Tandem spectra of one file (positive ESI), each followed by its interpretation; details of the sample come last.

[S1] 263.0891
strong (>30%): 263.088 [precursor]
medium (5-30%): 81.070 [C6H9+] 95.049 [C6H7O+] 95.085 [C7H11+] 97.028 [C5H5O2+] 121.065 [C8H9O+] 123.116 [C9H15+] 147.080 [C10H11O+] 203.068 [C10H12NaO3+] 217.084 [C11H14NaO3+] 221.078 [C10H14NaO4+] 245.081
weak (<5%): 79.054 [C6H7+] 102.091 109.101 [C8H13+] 119.085 [C9H11+] 125.023 [C6H5O3+] 193.138
ID: Tentative composition C12H16NaO5+. A better scan would help confirm this. Estimated probability 0.57. Observed at 190 s.

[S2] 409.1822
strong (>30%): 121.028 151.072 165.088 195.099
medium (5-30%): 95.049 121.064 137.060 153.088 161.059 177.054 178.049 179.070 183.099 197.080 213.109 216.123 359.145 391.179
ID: Fragments with one fitting formula: 137.060 C8H9O2+, 121.064 C8H9O+, 95.049 C6H7O+. Formula candidates: C19H30NaO8+ (score 0.20, explains 90%). Observed at 192 s.

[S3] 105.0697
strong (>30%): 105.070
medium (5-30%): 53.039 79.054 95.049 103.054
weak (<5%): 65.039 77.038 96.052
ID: Composition C8H9+; not identified further. Observed at 193 s.

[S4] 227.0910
strong (>30%): 57.034 [C3H5O+] 107.085 [C8H11+] 109.028 [C6H5O2+] 121.028 [C7H5O2+] 139.039 [C7H7O3+] 149.096 [C10H13O+] 150.091 167.070 [C9H11O3+] 227.091 [precursor]
medium (5-30%): 81.033 [C5H5O+] 93.070 [C7H9+] 97.028 [C5H5O2+] 121.101 [C9H13+] 137.023 [C7H5O3+] 149.059 [C9H9O2+] 151.039 [C8H7O3+] 167.106 177.054 [C10H9O3+]
ID: Likely formula C11H14O5 ([M+H]+, ion C11H15O5+). Estimated probability 0.78. Observed at 193 s.
Candidates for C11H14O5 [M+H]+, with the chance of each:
10% Sarracenin, COC(=O)C1=COC2OC3CC1C2C(C)O3
90% none of these

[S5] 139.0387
strong (>30%): 121.028 [C7H5O2+]
medium (5-30%): 65.039 [C5H5+] 67.054 [C5H7+] 93.033 [C6H5O+] 93.070 111.080 116.966 120.044 121.064 122.032 139.039 [precursor]
weak (<5%): 81.033 [C5H5O+] 82.037 83.049 [C5H7O+] 91.054 95.049 [C6H7O+] 97.065 111.044 [C6H7O2+]
ID: Likely formula C7H6O3 ([M+H]+, ion C7H7O3+). Estimated probability 0.77. Observed at 194 s.
Candidates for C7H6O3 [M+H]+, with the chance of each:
7% 3-(furan-2-yl)prop-2-enoic acid, O=C(O)C=Cc1ccco1
5% 5-(2-oxopropylidene)furan-2-one, CC(=O)C=C1C=CC(=O)O1
88% none of these

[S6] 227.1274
strong (>30%): 107.085 [C8H11+] 149.096 [C10H13O+]
medium (5-30%): 57.034 [C3H5O+] 67.054 [C5H7+] 79.054 [C6H7+] 85.028 [C4H5O2+] 93.070 [C7H9+] 105.070 [C8H9+] 109.028 [C6H5O2+] 121.028 [C7H5O2+] 121.101 [C9H13+] 131.085 [C10H11+] 139.039 [C7H7O3+] 167.070 [C9H11O3+] 167.106 [C10H15O2+] 227.127 [precursor]
weak (<5%): 108.089
ID: Likely formula C12H18O4 ([M+H]+, ion C12H19O4+). Estimated probability 0.80. Observed at 195 s.

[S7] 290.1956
strong (>30%): 85.065 [C5H9O+] 93.070 [C7H9+] 107.085 [C8H11+] 121.065 [C8H9O+] 135.080 [C9H11O+] 139.039 [C7H7O3+] 153.090 [C9H13O2+] 163.075 181.086 199.096 227.127 [C12H19O4+] 255.066 273.077 290.196 [precursor]
medium (5-30%): 67.054 [C5H7+] 95.085 [C7H11+] 147.080 [C10H11O+] 245.080
ID: Tentative composition C14H28NO5+. Estimated probability 0.56. Observed at 195 s.

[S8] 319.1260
strong (>30%): 86.060 [C4H8NO+] 144.081 [C10H10N+] 159.091 [C10H11N2+] 206.042 [C8H9NNaO4+] 301.154 319.125 [precursor]
medium (5-30%): 74.096 [C4H12N+] 86.096 [C5H12N+] 118.032 120.048 130.065 [C9H8N+] 132.081 [C9H10N+] 160.095 170.060 [C11H8NO+] 188.032 [C8H7NNaO3+] 272.080 301.117 302.157
ID: Likely formula C14H20N2O5 ([M+Na]+, ion C14H20N2NaO5+). A better scan would help confirm this. Estimated probability 0.72. Observed at 195 s.

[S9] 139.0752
strong (>30%): 139.075 [precursor]
medium (5-30%): 67.054 [C5H7+] 93.070 [C7H9+] 111.080 [C7H11O+] 121.028
weak (<5%): 55.054 [C4H7+] 65.039 [C5H5+] 79.054 [C6H7+] 83.049 [C5H7O+] 91.054 [C7H7+] 93.033 [C6H5O+] 94.073 95.049 [C6H7O+] 95.085 [C7H11+] 97.065 [C6H9O+] 120.044 121.064 [C8H9O+] 122.032
ID: Composition C8H11O2+; not identified further. Estimated probability 1.00. Observed at 196 s.

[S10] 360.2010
strong (>30%): 193.122 [C12H17O2+]
medium (5-30%): 194.125 221.117 261.148 [C16H21O3+] 307.153 [C17H23O5+]
weak (<5%): 219.137 [C14H19O2+] 301.031
ID: Likely formula C17H26O7 ([M+NH4]+, ion C17H30NO7+). Estimated probability 0.74. Observed at 197 s.

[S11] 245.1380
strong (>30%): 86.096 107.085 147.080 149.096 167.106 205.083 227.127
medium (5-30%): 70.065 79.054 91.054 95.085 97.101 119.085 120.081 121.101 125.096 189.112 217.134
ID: Neutral losses: H2O to 227.127. Fragments with one fitting formula: 125.096 C8H13O+, 121.101 C9H13+, 120.081 C8H10N+, 107.085 C8H11+, 97.101 C7H13+, 95.085 C7H11+, 86.096 C5H12N+, 79.054 C6H7+, 70.065 C4H8N+. Often a marker: 120.081 (phenylalanine immonium), 86.096 (leucine or isoleucine immonium), 70.065 (proline immonium); isomers are possible. Observed at 197 s.

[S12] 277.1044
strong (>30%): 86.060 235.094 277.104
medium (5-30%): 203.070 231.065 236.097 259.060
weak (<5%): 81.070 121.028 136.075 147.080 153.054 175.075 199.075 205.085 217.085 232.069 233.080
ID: Tentative composition C13H18NaO5+. This ion alone may not settle the call. Observed at 198 s.

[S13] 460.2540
strong (>30%): 102.091 [C5H12NO+]
medium (5-30%): 62.060 [C2H8NO+] 81.070 [C6H9+] 123.117 [C9H15+] 460.253 [precursor]
weak (<5%): 128.107 [C7H14NO+] 159.065 [C7H11O4+] 179.070 [C10H11O3+]
ID: Tentative composition C22H38NO9+. A better scan would help confirm this. Estimated probability 0.51. Observed at 200 s.

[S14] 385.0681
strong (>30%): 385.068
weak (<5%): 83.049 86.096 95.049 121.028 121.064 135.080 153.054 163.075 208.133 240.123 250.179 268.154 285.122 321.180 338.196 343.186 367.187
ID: Fragments with one fitting formula: 153.054 C8H9O3+, 135.080 C9H11O+, 121.064 C8H9O+, 95.049 C6H7O+, 86.096 C5H12N+, 83.049 C5H7O+. Often a marker: 86.096 (leucine or isoleucine immonium); isomers are possible. Observed at 201 s.

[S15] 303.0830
strong (>30%): 113.059 [C6H9O2+] 205.047 [C9H10NaO4+] 256.096 263.088 303.083 [precursor]
medium (5-30%): 69.033 [C4H5O+] 81.070 [C6H9+] 102.091 107.085 [C8H11+] 121.028 [C7H5O2+] 123.117 130.065 153.055 [C8H9O3+] 163.074 [C8H12NaO2+] 164.077 206.054 [C9H11NaO4+•] 257.099 261.075 [C14H13O5+]
ID: Likely formula C14H16O6 ([M+Na]+, ion C14H16NaO6+). Estimated probability 0.79. Observed at 201 s.

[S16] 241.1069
strong (>30%): 119.049 [C8H7O+] 137.059 [C8H9O2+] 163.075 [C10H11O2+] 180.101 181.085 198.112 199.115
medium (5-30%): 69.070 [C5H9+] 79.054 [C6H7+] 107.085 [C8H11+] 114.091 115.075 [C6H11O2+] 117.070 [C9H9+] 121.065 [C8H9O+] 125.059 [C7H9O2+] 135.080 [C9H11O+] 182.117 200.117
ID: Likely formula C12H16O5 ([M+H]+, ion C12H17O5+). Estimated probability 0.90. Observed at 202 s.

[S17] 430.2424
strong (>30%): 216.123 [C10H18NO4+] 430.242 [precursor]
medium (5-30%): 81.070 [C6H9+] 84.081 [C5H10N+ tetrahydropyridinium (piperidine type)] 102.091 [C5H12NO+] 115.039 [C5H7O3+ (piece *C(=O)CCC(=O)OC)] 123.117 [C9H15+] 159.065 [C7H11O4+ (piece *CCOC(=O)CCC(=O)OC)] 217.126
weak (<5%): 176.091 [C7H14NO4+] 242.138 [C12H20NO4+]
ID: [M+H]+ of C21H35NO8, probably COC(=O)CCC(=O)OCCN1C(C)(C)CC(OC(=O)CCC(=O)OC)CC1(C)C. Likely class: Carboxylic acids and derivatives. Estimated probability 0.78. Observed at 202 s.
Candidates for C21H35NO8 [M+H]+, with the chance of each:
78% COC(=O)CCC(=O)OCCN1C(C)(C)CC(OC(=O)CCC(=O)OC)CC1(C)C
22% none of these

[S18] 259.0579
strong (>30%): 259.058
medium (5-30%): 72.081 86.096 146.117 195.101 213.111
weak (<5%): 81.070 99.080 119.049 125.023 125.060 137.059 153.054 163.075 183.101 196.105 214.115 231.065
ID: Fragments with one fitting formula: 153.054 C8H9O3+, 125.060 C7H9O2+, 125.023 C6H5O3+, 99.080 C6H11O+, 81.070 C6H9+, 72.081 C4H10N+. Observed at 203 s.

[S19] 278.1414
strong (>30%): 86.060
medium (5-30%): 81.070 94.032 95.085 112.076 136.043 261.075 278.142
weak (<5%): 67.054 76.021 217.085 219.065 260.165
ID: Formula candidates: C12H24NO4S+ (score 0.59, explains 72%). If right, neutral C12H23NO4S, [M+H]+. If C12H24NO4S+: fragment formulas: 136.043 C4H10NO2S+, 112.076 C6H10NO+, 95.085 C7H11+, 94.032 C2H8NOS+, 86.060 C4H8NO+, 81.070 C6H9+, 76.021 C2H6NS+, 67.054 C5H7+. Observed at 203 s.

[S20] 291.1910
strong (>30%): 114.055 [C5H8NO2+]
medium (5-30%): 72.044 [C3H6NO+] 228.123 [C11H18NO4+] 246.133 [C11H20NO5+]
weak (<5%): 70.065 [C4H8N+] 81.070 [C6H9+] 95.085 [C7H11+]
ID: Tentative composition C13H27N2O5+. This ion alone may not settle the call. Estimated probability 0.50. Observed at 204 s.

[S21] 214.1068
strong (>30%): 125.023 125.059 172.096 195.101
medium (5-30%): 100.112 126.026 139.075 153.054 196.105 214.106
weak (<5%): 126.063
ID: Tentative composition C10H16NO4+. Observed at 205 s.

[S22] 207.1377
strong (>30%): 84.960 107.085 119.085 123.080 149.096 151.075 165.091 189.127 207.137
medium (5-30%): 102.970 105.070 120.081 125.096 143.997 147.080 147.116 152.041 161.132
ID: Neutral losses: H2O to 189.127, C3H6 to 165.091, CH2O2 to 161.132, C4H8 to 151.075. Fragments with one fitting formula: 161.132 C12H17+, 151.075 C9H11O2+, 149.096 C10H13O+, 147.116 C11H15+, 125.096 C8H13O+, 123.080 C8H11O+, 119.085 C9H11+, 107.085 C8H11+, 105.070 C8H9+. Observed at 205 s.

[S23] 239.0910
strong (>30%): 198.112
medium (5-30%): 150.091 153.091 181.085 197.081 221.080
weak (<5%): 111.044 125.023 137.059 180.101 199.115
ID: Likely formula C12H14O5 ([M+H]+, ion C12H15O5+). Some main peaks are unassigned, so the spectrum may be mixed. Observed at 205 s.

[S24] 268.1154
strong (>30%): 154.047 [C5H9NNaO3+] 268.115 [precursor]
medium (5-30%): 149.034 162.091 [C10H12NO+] 180.101 [C10H14NO2+] 205.097 222.110 [C10H17NNaO3+]
weak (<5%): 136.062 137.034 139.039 [C7H7O3+] 209.117 240.122
ID: Tentative composition C11H19NNaO5+. This ion alone may not settle the call. Estimated probability 0.63. Observed at 206 s.

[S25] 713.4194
strong (>30%): 216.123 [C10H18NO4+]
medium (5-30%): 81.070 [C6H9+] 84.081 [C5H10N+] 102.091 [C5H12NO+] 115.039 [C5H7O3+] 123.117 [C9H15+] 159.065 [C7H11O4+] 166.159 [C11H20N+] 202.107 [C9H16NO4+] 217.126 242.138 [C12H20NO4+] 285.180 [C14H25N2O4+] 298.201 [C16H28NO4+] 499.300 [C25H43N2O8+] 713.419 [precursor]
ID: Tentative composition C36H61N2O12+. Estimated probability 0.67. Observed at 208 s.

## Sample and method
Source: Alternaria
MS platform: Q Exactive
Time: 3 weeks
Material: fungal culture extract
Method: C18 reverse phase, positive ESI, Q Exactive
Extract: ethyl acetate
Title: Chemical and Genetic Fungal Diversity
Accession: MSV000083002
